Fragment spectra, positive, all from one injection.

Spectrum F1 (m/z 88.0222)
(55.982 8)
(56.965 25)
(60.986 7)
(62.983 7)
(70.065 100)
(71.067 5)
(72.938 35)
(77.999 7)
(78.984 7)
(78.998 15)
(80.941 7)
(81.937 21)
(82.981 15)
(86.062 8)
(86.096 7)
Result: No formula scored well. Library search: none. Retention 71 s.

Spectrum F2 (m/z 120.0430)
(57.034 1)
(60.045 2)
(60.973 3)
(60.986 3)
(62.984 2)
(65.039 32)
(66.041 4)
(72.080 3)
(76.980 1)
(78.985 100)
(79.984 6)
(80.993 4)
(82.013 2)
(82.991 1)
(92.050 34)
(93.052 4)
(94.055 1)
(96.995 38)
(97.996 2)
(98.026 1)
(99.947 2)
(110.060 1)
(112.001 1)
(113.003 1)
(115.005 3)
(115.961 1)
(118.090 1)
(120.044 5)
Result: Low-mass fragments fit 92.050 C6H6N+, 65.039 C5H5+. No formula scored well. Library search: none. Retention 84 s.

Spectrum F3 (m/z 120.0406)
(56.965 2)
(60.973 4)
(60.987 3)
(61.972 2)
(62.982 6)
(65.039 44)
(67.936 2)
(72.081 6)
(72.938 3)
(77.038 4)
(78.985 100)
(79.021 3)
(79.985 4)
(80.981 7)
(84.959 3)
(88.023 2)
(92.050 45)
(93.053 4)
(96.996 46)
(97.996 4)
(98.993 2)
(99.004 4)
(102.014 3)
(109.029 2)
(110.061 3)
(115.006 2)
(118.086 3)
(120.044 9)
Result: Low-mass fragments fit 65.039 C5H5+. No formula scored well. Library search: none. Retention 91 s.

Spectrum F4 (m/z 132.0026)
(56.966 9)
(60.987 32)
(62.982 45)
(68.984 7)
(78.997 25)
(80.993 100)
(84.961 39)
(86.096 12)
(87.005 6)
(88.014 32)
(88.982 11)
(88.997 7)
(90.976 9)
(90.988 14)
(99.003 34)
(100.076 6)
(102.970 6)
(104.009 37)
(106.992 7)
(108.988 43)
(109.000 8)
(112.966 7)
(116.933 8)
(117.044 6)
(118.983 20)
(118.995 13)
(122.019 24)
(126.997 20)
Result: Likely metal adduct ion. Retention 100 s.

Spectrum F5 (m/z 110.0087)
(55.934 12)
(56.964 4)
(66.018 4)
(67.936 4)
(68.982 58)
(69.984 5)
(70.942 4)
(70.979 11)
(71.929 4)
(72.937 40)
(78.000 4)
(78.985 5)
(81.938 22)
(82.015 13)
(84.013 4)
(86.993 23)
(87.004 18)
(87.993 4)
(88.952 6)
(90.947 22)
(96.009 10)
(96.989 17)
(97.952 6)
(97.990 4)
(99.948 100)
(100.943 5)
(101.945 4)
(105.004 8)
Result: Likely magnesium adduct ion: MgC3H4NO2+. This scan alone may not settle the call. Retention 121 s.

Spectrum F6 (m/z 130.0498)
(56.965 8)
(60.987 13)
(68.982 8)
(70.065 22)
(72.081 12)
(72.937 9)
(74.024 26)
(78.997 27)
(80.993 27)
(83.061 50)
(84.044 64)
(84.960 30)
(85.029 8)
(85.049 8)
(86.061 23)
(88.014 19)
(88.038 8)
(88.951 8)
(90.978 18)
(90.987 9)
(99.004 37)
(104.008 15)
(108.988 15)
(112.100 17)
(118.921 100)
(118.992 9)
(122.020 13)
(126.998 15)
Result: Ion formula C5H8NO3+; adduct and structure open. This scan alone may not settle the call. Some main peaks are unassigned, so the spectrum may be mixed. Retention 140 s.

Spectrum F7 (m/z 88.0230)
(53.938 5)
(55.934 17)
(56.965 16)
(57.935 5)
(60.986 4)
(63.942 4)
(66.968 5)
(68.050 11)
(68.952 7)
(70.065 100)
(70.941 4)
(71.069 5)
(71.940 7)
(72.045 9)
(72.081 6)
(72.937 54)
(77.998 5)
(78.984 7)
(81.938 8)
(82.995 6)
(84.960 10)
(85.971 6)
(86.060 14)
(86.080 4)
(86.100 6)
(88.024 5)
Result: No formula scored well. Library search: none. Retention 191 s.

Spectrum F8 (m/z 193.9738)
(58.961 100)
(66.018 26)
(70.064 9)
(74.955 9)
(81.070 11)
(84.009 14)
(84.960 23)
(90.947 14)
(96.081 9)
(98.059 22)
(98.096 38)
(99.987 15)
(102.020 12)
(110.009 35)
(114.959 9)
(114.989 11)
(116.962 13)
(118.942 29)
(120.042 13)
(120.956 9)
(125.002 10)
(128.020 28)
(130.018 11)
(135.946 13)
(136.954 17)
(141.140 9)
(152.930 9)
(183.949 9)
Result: Losses from the precursor: C2H5NO2 to 118.942. No formula scored well. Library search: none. Retention 212 s.

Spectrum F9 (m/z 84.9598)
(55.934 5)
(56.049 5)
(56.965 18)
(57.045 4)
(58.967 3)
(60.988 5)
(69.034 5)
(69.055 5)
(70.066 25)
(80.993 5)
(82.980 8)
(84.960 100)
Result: Likely inorganic or metal-containing ion. Retention 217 s.

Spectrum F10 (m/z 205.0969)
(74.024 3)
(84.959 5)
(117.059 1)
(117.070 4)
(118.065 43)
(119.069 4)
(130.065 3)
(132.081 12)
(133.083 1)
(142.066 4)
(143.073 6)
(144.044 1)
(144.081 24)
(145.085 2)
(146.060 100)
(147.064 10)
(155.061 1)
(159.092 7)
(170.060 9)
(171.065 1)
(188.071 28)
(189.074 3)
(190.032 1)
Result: C11H13N2O2+; most likely C11H12N2O2 as [M+H]+. No structure assigned. Class: Indoles and derivatives. Retention 331 s.
Fragment ions: 118.065 = C8H8N+ (loss of C3H5NO2); 132.081 = C9H10N+ (loss of C2H3NO2); 142.066 = C10H8N+ (loss of CH5NO2); 144.081 = C10H10N+ (loss of CH3NO2); 146.060 = C9H8NO+ (loss of C2H5NO); 159.092 = C10H11N2+ (loss of CH2O2); 170.060 = C11H8NO+ (loss of H2O + NH3); 188.071 = C11H10NO2+ (loss of NH3)
Candidates for C11H12N2O2 [M+H]+, with the chance of each: Tryptophan, NC(Cc1c[nH]c2ccccc12)C(=O)O: 0.30; none of these: 0.70

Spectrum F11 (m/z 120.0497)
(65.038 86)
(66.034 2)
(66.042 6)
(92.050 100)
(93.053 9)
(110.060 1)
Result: No formula scored well. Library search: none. Retention 575 s.

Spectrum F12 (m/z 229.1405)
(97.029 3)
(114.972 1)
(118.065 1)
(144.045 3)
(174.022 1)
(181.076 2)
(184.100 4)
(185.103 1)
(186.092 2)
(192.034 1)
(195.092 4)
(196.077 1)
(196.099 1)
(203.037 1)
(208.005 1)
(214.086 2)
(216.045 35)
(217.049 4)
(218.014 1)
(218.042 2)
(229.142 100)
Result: Ion formula C10H22NaO4+; adduct and structure open. Another ion of the same compound would help confirm this. Retention 654 s.

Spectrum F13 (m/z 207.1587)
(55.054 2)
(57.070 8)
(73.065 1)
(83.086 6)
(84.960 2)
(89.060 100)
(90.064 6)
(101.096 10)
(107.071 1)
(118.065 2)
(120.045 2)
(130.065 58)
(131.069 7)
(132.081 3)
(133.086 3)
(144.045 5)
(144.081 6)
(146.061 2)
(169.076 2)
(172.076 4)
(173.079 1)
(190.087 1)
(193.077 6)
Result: Likely Triethylene glycol monobutyl ether, CCCCOCCOCCOCCO (C10H22O4, [M+H]+). Class: Organooxygen compounds. Retention 654 s.
Fragment ions: 57.070 = C4H9+ (*CCCC); 83.086 = C6H11+; 89.060 = C4H9O2+ (*CCOCCO); 101.096 = C6H13O+ (*CCOCCCC)
Candidates for C10H22O4 [M+H]+, with the chance of each: Triethylene glycol monobutyl ether, CCCCOCCOCCOCCO: 0.72; none of these: 0.28

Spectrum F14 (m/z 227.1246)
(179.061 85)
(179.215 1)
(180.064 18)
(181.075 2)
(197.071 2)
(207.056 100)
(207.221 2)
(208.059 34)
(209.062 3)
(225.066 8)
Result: Tentative composition C10H20NaO4+. This scan alone may not settle the call. Some main peaks are unassigned, so the spectrum may be mixed. Retention 955 s.

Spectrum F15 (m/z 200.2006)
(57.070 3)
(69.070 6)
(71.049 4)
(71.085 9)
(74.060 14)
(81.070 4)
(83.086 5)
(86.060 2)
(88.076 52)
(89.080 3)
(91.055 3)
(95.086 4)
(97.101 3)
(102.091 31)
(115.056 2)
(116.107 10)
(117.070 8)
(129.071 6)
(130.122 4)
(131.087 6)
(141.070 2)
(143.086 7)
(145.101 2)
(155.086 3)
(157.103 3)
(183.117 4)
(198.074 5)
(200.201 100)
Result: [M+H]+ of C12H25NO; probably Dodecanamide, CCCCCCCCCCCC(N)=O or a near isomer. Class: Fatty Acyls. Retention 1361 s.
Fragment ions: 57.070 = C4H9+; 69.070 = C5H9+; 71.049 = C4H7O+; 71.085 = C5H11+; 74.060 = C3H8NO+; 81.070 = C6H9+; 83.086 = C6H11+; 88.076 = C4H10NO+; 95.086 = C7H11+; 97.101 = C7H13+; 102.091 = C5H12NO+ (loss of C7H14); 116.107 = C6H14NO+ (loss of C6H12); 130.122 = C7H16NO+ (loss of C5H10); 200.201 = precursor
Candidates for C12H25NO [M+H]+, with the chance of each: Dodecanamide, CCCCCCCCCCCC(N)=O: 0.73; none of these: 0.27

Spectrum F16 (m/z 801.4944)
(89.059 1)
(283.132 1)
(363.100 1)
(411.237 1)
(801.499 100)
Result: Tentative composition C42H73O14+. Retention 1381 s.
Fragment ions: 89.059 = C4H9O2+; 283.132 = C18H19O3+; 363.100 = C25H15O3+; 411.237 = C22H35O7+; 801.499 = precursor

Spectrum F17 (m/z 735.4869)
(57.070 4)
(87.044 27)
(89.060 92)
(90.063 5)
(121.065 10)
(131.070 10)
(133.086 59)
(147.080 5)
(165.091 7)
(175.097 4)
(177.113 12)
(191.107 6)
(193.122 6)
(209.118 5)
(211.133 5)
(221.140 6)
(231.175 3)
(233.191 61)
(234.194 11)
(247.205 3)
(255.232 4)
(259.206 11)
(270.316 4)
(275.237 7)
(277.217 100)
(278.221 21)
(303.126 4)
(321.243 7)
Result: [M+H]+ of C38H70O13; a weak lead is CCCCCCCCc1ccc(OCCOCCOCCOCCOCCOCCOCCOCCOCCOCCOCCOCCO)cc1 or something close to it. Retention 1391 s.
Fragment ions: 87.044 = C4H7O2+; 89.060 = C4H9O2+; 121.065 = C8H9O+; 131.070 = C6H11O3+; 133.086 = C6H13O3+; 147.080 = C10H11O+; 165.091 = C10H13O2+; 175.097 = C8H15O4+; 177.113 = C8H17O4+; 191.107 = C12H15O2+; 193.122 = C12H17O2+; 209.118 = C12H17O3+; 211.133 = C12H19O3+; 221.140 = C10H21O5+; 233.191 = C16H25O+; 255.232 = C16H31O2+; 259.206 = C18H27O+; 275.237 = C19H31O+; 277.217 = C18H29O2+; 321.243 = C20H33O3+
Candidates for C38H70O13 [M+H]+, with the chance of each: CC(C)(C)CC(C)(C)c1ccc(OCCOCCOCCOCCOCCOCCOCCOCCOCCOCCOCCOCCO)cc1: 0.30; CCCCCCCCc1ccc(OCCOCCOCCOCCOCCOCCOCCOCCOCCOCCOCCOCCO)cc1: 0.16; none of these: 0.54

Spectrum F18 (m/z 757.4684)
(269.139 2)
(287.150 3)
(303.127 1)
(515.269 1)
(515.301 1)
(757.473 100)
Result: C38H70NaO13+; most likely C38H70O13 as [M+Na]+. No structure assigned. Another ion of the same compound would help confirm this. Retention 1394 s.
Fragment ions: 269.139 = C14H21O5+; 287.150 = C14H23O6+; 515.269 = C22H43O13+; 757.473 = precursor

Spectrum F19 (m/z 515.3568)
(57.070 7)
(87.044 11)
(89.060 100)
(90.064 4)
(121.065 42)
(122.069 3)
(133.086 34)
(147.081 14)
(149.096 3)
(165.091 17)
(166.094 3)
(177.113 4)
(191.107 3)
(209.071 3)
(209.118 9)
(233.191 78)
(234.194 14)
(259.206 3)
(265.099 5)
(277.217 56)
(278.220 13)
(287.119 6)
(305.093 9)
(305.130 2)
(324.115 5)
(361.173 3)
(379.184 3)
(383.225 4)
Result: Tentatively CC(C)(C)CC(C)(C)c1ccc(OCCOCCOCCOCCOCCOCCOCCO)cc1 (C28H50O8, [M+H]+). Class: Benzene and substituted derivatives. Retention 1433 s.
Fragment ions: 57.070 = C4H9+; 87.044 = C4H7O2+; 121.065 = C8H9O+; 147.081 = C10H11O+; 165.091 = C10H13O2+; 209.118 = C12H17O3+; 233.191 = C16H25O+; 277.217 = C18H29O2+
Candidates for C28H50O8 [M+H]+, with the chance of each: CC(C)(C)CC(C)(C)c1ccc(OCCOCCOCCOCCOCCOCCOCCO)cc1: 0.70; none of these: 0.30

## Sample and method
Organism or sample type: Pseudomonas aurantiaca
Acquired on: maXis
Preparation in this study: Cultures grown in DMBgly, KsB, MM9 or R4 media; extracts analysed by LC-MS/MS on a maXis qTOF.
Strain: PB-St2
Project: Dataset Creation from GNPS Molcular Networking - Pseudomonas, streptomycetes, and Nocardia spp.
